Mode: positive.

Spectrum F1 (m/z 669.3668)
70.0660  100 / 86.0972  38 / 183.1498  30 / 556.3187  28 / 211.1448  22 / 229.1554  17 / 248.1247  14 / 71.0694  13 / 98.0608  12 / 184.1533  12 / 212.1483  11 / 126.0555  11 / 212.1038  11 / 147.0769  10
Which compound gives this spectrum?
Tentative composition C30H50N7O10+. The selected precursor is its M+1 isotope peak. (p = 0.63). RT 505 s.

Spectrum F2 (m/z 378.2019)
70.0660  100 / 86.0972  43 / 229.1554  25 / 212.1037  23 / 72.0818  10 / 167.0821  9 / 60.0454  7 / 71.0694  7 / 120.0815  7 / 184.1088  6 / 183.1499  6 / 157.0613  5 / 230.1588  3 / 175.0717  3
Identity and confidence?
Tentative composition C19H28N3O5+. Another ion of the same compound would help confirm this. (p = 0.54). RT 505 s.
Fragment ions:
- 60.0454 = C2H6NO+
- 70.0660 = C4H8N+
- 72.0818 = C4H10N+
- 86.0972 = C5H12N+
- 120.0815 = C8H10N+
- 157.0613 = C6H9N2O3+
- 167.0821 = C8H11N2O2+
- 183.1499 = C10H19N2O+
- 184.1088 = C8H14N3O2+
- 212.1037 = C9H14N3O3+
- 229.1554 = C11H21N2O3+

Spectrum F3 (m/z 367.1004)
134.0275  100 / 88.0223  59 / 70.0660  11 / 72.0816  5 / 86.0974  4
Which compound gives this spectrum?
Tentative formulas, best first: C16H20ClN4O2S+, score 0.16. RT 506 s.

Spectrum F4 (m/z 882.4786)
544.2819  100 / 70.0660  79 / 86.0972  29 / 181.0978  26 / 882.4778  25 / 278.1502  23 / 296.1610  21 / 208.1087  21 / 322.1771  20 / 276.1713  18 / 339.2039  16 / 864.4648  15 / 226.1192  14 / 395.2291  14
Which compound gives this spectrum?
Low-mass fragments fit 86.0972 C5H12N+. RT 507 s.

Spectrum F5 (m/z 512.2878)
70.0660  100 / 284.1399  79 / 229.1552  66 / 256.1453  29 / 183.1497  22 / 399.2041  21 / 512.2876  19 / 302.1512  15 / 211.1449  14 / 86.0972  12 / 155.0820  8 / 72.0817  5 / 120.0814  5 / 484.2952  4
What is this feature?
C27H38N5O5+; most likely C27H37N5O5 as [M+H]+. No structure assigned. (p = 0.86). RT 507 s.
Fragment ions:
- 70.0660 = C4H8N+
- 72.0817 = C4H10N+
- 86.0972 = C5H12N+
- 120.0814 = C8H10N+
- 155.0820 = C7H11N2O2+
- 183.1497 = C10H19N2O+
- 211.1449 = C11H19N2O2+
- 229.1552 = C11H21N2O3+
- 256.1453 = C15H18N3O+
- 284.1399 = C16H18N3O2+
- 302.1512 = C16H20N3O3+
- 399.2041 = C21H27N4O4+
- 512.2876 = C27H38N5O5+ (precursor)

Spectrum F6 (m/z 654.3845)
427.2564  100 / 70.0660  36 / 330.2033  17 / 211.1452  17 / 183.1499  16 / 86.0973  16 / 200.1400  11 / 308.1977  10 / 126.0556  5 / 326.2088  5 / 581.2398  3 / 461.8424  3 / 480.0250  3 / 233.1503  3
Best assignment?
[M+H]+ of C30H51N7O9; a weak lead is CCC(C)C(NC(=O)C(N)CC(N)=O)C(=O)N1CCCC1C(=O)N1CCCC1C(=O)NC(CC(C)C)C(=O)NC(C(=O)O)C(C)O or something close to it. Class: Polypeptides. (p = 0.50). RT 509 s.
Candidates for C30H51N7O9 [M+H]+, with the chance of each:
- CCC(C)C(NC(=O)C(N)CC(N)=O)C(=O)N1CCCC1C(=O)N1CCCC1C(=O)NC(CC(C)C)C(=O)NC(C(=O)O)C(C)O (50%)
- CC(C)CC(NC(=O)C1CCCN1C(=O)C1CCCN1C(=O)C(CC(C)C)NC(=O)C(N)CC(N)=O)C(=O)NC(C(=O)O)C(C)O (6%)
- CCC(C)C(NC(=O)C1CCCN1C(=O)C1CCCN1C(=O)C(NC(=O)C(N)CC(N)=O)C(C)CC)C(=O)NC(C(=O)O)C(C)O (in silico) (3%)
- something else (41%)
Fragment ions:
- 70.0660 = C4H8N+
- 86.0973 = C5H12N+
- 126.0556 = C6H8NO2+
- 183.1499 = C10H19N2O+
- 200.1400 = C9H18N3O2+
- 211.1452 = C11H19N2O2+
- 308.1977 = C16H26N3O3+
- 326.2088 = C16H28N3O4+
- 330.2033 = C15H28N3O5+
- 427.2564 = C20H35N4O6+

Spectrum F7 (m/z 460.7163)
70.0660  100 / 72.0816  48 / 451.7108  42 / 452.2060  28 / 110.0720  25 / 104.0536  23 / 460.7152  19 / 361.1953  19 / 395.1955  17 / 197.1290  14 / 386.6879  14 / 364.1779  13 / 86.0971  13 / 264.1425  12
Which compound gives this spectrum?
Low-mass fragments fit 110.0720 C5H8N3+, 86.0971 C5H12N+. RT 509 s.

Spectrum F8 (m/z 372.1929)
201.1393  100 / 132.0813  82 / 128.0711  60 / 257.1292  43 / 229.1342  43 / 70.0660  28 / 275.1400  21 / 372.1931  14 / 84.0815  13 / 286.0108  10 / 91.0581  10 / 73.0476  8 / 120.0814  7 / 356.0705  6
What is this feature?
C20H26N3O4+; most likely C20H25N3O4 as [M+H]+. No structure assigned. (p = 0.86). RT 510 s.
Candidates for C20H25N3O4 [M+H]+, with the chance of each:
- O=C(O)C1CCCN1C(=O)C(Cc1ccccc1)N1CN2CCCC2C1=O (in silico) (10%)
- something else (90%)
Fragment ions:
- 70.0660 = C4H8N+
- 84.0815 = C5H10N+
- 120.0814 = C8H10N+
- 128.0711 = C6H10NO2+
- 132.0813 = C9H10N+
- 201.1393 = C13H17N2+
- 229.1342 = C14H17N2O+
- 257.1292 = C15H17N2O2+
- 275.1400 = C15H19N2O3+ (C5H7NO lost)
- 372.1931 = C20H26N3O4+ (precursor)

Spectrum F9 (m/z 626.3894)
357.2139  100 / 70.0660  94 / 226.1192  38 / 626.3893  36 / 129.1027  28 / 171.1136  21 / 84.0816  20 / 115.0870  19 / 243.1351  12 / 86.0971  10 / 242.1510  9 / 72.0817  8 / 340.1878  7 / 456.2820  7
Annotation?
Low-mass fragments fit 171.1136 C8H15N2O2+, 129.1027 C6H13N2O+, 115.0870 C5H11N2O+, 86.0971 C5H12N+, 84.0816 C5H10N+. RT 510 s.

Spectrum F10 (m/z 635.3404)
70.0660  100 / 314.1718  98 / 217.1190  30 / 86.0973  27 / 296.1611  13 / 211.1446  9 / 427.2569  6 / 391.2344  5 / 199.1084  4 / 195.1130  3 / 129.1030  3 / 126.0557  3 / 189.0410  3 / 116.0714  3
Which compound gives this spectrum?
C30H47N6O9+; most likely C30H46N6O9 as [M+H]+. No structure assigned. (p = 0.78). RT 512 s.
Candidates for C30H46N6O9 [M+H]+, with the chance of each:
- CC(C)CC(NC(=O)C1CCCN1C(=O)C1CCC(=O)N1)C(=O)N1CCCC1C(=O)N1CCCC1C(=O)NC(C(=O)O)C(C)O (in silico) (12%)
- something else (88%)
Fragment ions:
- 70.0660 = C4H8N+
- 86.0973 = C5H12N+
- 211.1446 = C11H19N2O2+
- 217.1190 = C9H17N2O4+
- 296.1611 = C14H22N3O4+
- 314.1718 = C14H24N3O5+
- 427.2569 = C20H35N4O6+

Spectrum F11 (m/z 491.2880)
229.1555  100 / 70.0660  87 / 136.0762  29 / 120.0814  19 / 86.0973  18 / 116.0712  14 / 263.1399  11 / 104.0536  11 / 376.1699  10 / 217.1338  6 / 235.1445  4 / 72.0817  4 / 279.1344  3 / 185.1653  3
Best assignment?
C25H39N4O6+; most likely C25H38N4O6 as [M+H]+. No structure assigned. (p = 0.86). RT 512 s.
Candidates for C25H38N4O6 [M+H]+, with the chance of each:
- tyrosyl-l-valyl-l-prolyl-l-leucine, CC(C)CC(NC(=O)C1CCCN1C(=O)C(NC(=O)C(N)Cc1ccc(O)cc1)C(C)C)C(=O)O (18%)
- CCC(C)C(NC(=O)C1CCCN1C(=O)C(NC(=O)C(N)Cc1ccc(O)cc1)C(C)C)C(=O)O (in silico) (3%)
- something else (79%)
Fragment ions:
- 70.0660 = C4H8N+
- 86.0973 = C5H12N+
- 116.0712 = C5H10NO2+
- 120.0814 = C8H10N+
- 136.0762 = C8H10NO+
- 217.1338 = C13H17N2O+
- 229.1555 = C11H21N2O3+
- 235.1445 = C13H19N2O2+
- 263.1399 = C14H19N2O3+

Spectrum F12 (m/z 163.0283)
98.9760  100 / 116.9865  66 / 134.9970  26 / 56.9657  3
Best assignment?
Likely inorganic or metal-containing ion. (p = 0.80). RT 513 s.

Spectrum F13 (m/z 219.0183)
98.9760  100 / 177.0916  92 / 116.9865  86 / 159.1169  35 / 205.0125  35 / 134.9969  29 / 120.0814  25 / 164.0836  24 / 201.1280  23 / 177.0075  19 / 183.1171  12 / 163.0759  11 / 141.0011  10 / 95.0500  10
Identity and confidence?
Neutral losses: C2H2O to 177.0075. RT 514 s.

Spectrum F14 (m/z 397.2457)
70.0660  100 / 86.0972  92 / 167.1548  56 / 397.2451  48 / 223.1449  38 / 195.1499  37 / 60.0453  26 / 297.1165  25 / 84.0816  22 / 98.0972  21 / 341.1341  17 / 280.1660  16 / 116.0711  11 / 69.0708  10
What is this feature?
Tentative composition C19H33N4O5+. (p = 0.51). RT 514 s.
Fragment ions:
- 60.0453 = C2H6NO+
- 69.0708 = C5H9+
- 70.0660 = C4H8N+
- 84.0816 = C5H10N+
- 86.0972 = C5H12N+
- 98.0972 = C6H12N+
- 116.0711 = C5H10NO2+
- 167.1548 = C10H19N2+
- 195.1499 = C11H19N2O+
- 223.1449 = C12H19N2O2+
- 280.1660 = C14H22N3O3+
- 397.2451 = C19H33N4O5+ (precursor)

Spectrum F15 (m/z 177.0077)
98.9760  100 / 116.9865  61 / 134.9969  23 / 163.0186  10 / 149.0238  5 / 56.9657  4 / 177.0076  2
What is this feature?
Reads as calcium adduct ion (CaC4H9O5+). (p = 0.91). RT 515 s.

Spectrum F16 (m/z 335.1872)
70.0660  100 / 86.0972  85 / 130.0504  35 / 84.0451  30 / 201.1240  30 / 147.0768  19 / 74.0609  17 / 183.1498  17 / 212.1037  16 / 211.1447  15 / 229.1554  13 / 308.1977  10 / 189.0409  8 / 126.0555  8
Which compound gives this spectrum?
Low-mass fragments fit 130.0504 C5H8NO3+, 126.0555 C6H8NO2+, 86.0972 C5H12N+, 84.0451 C4H6NO+. RT 515 s.

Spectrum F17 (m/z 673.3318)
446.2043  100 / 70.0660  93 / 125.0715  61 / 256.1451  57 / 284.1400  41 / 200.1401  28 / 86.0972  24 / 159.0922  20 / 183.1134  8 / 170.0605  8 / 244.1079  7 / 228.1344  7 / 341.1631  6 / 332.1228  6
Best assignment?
Low-mass fragments fit 159.0922 C10H11N2+, 125.0715 C6H9N2O+, 86.0972 C5H12N+. RT 515 s.

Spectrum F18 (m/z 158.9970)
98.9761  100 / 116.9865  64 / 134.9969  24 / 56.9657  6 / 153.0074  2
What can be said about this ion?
Likely inorganic or metal-containing ion. (p = 0.80). RT 516 s.

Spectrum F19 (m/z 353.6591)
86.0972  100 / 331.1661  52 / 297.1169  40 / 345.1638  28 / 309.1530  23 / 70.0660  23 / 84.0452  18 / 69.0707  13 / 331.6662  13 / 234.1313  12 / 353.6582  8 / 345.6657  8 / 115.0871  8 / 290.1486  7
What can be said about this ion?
Low-mass fragments fit 115.0871 C5H11N2O+, 86.0972 C5H12N+, 84.0452 C4H6NO+. RT 516 s.

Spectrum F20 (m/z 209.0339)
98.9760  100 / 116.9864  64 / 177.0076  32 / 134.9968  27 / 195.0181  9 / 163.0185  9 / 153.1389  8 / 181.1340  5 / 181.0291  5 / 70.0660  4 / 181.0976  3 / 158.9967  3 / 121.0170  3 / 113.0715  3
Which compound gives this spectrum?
Reads as calcium adduct ion (CaC5H13O6+). (p = 0.86). RT 518 s.

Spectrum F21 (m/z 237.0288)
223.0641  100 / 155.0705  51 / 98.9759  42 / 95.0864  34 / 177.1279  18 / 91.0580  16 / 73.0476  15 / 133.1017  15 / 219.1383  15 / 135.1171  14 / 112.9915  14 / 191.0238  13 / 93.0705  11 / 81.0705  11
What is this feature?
Likely siloxane background ion. A better scan would help confirm this. (p = 0.93). RT 518 s.

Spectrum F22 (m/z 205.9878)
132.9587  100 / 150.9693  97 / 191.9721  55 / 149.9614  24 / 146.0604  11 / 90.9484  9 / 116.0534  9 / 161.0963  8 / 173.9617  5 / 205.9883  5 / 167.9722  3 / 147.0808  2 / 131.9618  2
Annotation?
Likely inorganic or metal-containing ion. (p = 0.80). RT 518 s.

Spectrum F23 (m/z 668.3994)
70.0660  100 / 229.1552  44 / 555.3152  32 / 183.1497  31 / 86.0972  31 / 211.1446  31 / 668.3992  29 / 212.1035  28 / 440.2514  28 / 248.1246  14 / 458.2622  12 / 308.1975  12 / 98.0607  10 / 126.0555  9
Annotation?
[M+H]+ of C31H53N7O9; a weak lead is CCC(C)C(N)C(=O)N1CCCC1C(=O)N1CCCC1C(=O)NC(CC(C)C)C(=O)NC(C(=O)NC(CCC(N)=O)C(=O)O)C(C)O or something close to it. (p = 0.52). RT 518 s.
Fragment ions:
- 70.0660 = C4H8N+
- 86.0972 = C5H12N+
- 98.0607 = C5H8NO+
- 126.0555 = C6H8NO2+
- 183.1497 = C10H19N2O+
- 211.1446 = C11H19N2O2+
- 212.1035 = C9H14N3O3+
- 229.1552 = C11H21N2O3+
- 248.1246 = C9H18N3O5+
- 308.1975 = C16H26N3O3+
- 440.2514 = C20H34N5O6+
- 458.2622 = C20H36N5O7+
- 555.3152 = C25H43N6O8+
- 668.3992 = C31H54N7O9+ (precursor)

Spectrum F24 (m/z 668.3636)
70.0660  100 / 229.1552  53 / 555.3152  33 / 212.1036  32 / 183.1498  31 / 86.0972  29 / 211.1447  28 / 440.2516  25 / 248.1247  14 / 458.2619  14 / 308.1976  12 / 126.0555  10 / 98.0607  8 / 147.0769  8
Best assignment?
C30H50N7O10+; most likely C30H49N7O10 as [M+H]+. No structure assigned. (p = 0.78). RT 520 s.
Fragment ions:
- 70.0660 = C4H8N+
- 86.0972 = C5H12N+
- 98.0607 = C5H8NO+
- 126.0555 = C6H8NO2+
- 147.0769 = C5H11N2O3+
- 183.1498 = C10H19N2O+
- 211.1447 = C11H19N2O2+
- 212.1036 = C9H14N3O3+
- 229.1552 = C11H21N2O3+
- 248.1247 = C9H18N3O5+
- 308.1976 = C16H26N3O3+
- 458.2619 = C20H36N5O7+
- 555.3152 = C25H43N6O8+

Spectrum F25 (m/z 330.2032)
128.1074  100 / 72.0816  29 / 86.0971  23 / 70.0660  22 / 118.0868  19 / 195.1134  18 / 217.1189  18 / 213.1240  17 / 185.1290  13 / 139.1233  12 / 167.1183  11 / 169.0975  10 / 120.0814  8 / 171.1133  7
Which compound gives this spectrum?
C15H28N3O5+; most likely C15H27N3O5 as [M+H]+. No structure assigned. (p = 0.85). RT 520 s.
Fragment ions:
- 70.0660 = C4H8N+
- 72.0816 = C4H10N+
- 86.0971 = C5H12N+
- 118.0868 = C5H12NO2+
- 120.0814 = C8H10N+
- 128.1074 = C7H14NO+
- 139.1233 = C8H15N2+
- 167.1183 = C9H15N2O+
- 169.0975 = C8H13N2O2+
- 171.1133 = C8H15N2O2+
- 185.1290 = C9H17N2O2+
- 195.1134 = C10H15N2O2+
- 213.1240 = C10H17N2O3+
- 217.1189 = C9H17N2O4+

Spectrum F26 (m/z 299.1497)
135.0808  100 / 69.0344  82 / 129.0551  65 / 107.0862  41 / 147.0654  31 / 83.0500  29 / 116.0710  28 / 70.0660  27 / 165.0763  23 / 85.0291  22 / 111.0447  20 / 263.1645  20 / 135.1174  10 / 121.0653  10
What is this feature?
Low-mass fragments fit 165.0763 C6H13O5+, 135.1174 C10H15+, 135.0808 C9H11O+, 129.0551 C6H9O3+, 121.0653 C8H9O+, 116.0710 C5H10NO2+, 111.0447 C6H7O2+, 107.0862 C8H11+, 85.0291 C4H5O2+. RT 520 s.

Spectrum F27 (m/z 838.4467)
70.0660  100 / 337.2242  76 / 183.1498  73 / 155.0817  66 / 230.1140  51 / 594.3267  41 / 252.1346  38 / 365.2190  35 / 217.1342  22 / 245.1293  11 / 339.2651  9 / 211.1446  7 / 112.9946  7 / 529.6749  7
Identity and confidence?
[M+H]+ of C41H59N9O10; a weak lead is CCC(C)C(NC(=O)C1CCCN1C(=O)CNC(=O)C1CCCN1C(=O)C(Cc1ccccc1)NC(=O)C1CCCN1)C(=O)N1CCCC1C(=O)NC(CC(N)=O)C(=O)O or something close to it. Class: Peptidomimetics. (p = 0.51). RT 521 s.
Candidates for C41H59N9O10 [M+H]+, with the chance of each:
- CCC(C)C(NC(=O)C1CCCN1C(=O)CNC(=O)C1CCCN1C(=O)C(Cc1ccccc1)NC(=O)C1CCCN1)C(=O)N1CCCC1C(=O)NC(CC(N)=O)C(=O)O (42%)
- CC(C)CC(NC(=O)C1CCCN1C(=O)CNC(=O)C1CCCN1C(=O)C(Cc1ccccc1)NC(=O)C1CCCN1)C(=O)N1CCCC1C(=O)NC(CC(N)=O)C(=O)O (in silico) (3%)
- something else (55%)
Fragment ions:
- 70.0660 = C4H8N+
- 155.0817 = C7H11N2O2+
- 183.1498 = C10H19N2O+
- 211.1446 = C11H19N2O2+
- 217.1342 = C13H17N2O+
- 230.1140 = C9H16N3O4+
- 245.1293 = C14H17N2O2+
- 252.1346 = C12H18N3O3+
- 339.2651 = C19H35N2O3+
- 594.3267 = C27H44N7O8+

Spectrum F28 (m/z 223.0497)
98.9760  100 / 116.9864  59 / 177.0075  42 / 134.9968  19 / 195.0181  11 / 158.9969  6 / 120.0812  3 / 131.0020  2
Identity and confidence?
Reads as calcium adduct ion (CaC6H15O6+). (p = 0.97). RT 522 s.

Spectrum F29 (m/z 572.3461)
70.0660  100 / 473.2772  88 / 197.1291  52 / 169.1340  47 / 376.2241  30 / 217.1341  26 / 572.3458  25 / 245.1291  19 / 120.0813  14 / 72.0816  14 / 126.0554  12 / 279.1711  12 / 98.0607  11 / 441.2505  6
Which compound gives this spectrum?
[M+H]+ of C30H45N5O6; a weak lead is CC(C)CC(NC(=O)C(Cc1ccccc1)NC(=O)C1CCCN1C(=O)C1CCCN1C(=O)C(N)C(C)C)C(=O)O or something close to it. (p = 0.51). RT 522 s.
Candidates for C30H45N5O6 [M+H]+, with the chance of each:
- CC(C)CC(NC(=O)C(Cc1ccccc1)NC(=O)C1CCCN1C(=O)C1CCCN1C(=O)C(N)C(C)C)C(=O)O (51%)
- something else (49%)
Fragment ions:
- 70.0660 = C4H8N+
- 72.0816 = C4H10N+
- 98.0607 = C5H8NO+
- 120.0813 = C8H10N+
- 126.0554 = C6H8NO2+
- 169.1340 = C9H17N2O+
- 197.1291 = C10H17N2O2+
- 217.1341 = C13H17N2O+
- 245.1291 = C14H17N2O2+
- 279.1711 = C15H23N2O3+
- 376.2241 = C20H30N3O4+
- 441.2505 = C24H33N4O4+
- 473.2772 = C25H37N4O5+ (C5H9NO lost)
- 572.3458 = C30H46N5O6+ (precursor)

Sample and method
Organism: Bacillus amyloliquefaciens
Acquired on: Q Exactive
Preparation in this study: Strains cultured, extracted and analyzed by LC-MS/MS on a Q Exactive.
Strain: GZYCT-4
Study: Tiny Earth JGI strains Batch 1
MassIVE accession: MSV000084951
